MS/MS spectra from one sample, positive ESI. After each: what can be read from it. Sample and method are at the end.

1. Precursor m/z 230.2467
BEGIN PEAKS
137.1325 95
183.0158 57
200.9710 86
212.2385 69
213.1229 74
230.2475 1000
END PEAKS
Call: Tentative composition C14H32NO+. A better scan would help confirm this. Eluted at 231 s.

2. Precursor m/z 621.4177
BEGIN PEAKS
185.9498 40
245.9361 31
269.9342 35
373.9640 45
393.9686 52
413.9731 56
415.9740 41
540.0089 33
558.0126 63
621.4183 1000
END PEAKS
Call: Tentative composition C30H62NaO11+. This ion alone may not settle the call. Eluted at 242 s.

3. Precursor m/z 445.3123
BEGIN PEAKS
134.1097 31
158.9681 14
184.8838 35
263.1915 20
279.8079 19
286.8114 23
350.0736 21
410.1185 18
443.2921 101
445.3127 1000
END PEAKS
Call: Tentative composition C22H46NaO7+. This ion alone may not settle the call. Eluted at 248 s.

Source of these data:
MS platform: maXis
This injection: run type: blank; method: RP C18 LC-MS/MS positive, maXis qTOF
Study: AMG 500 antibiotics 09222016
Tags: Fecal, American Gut, antibiotic
Repository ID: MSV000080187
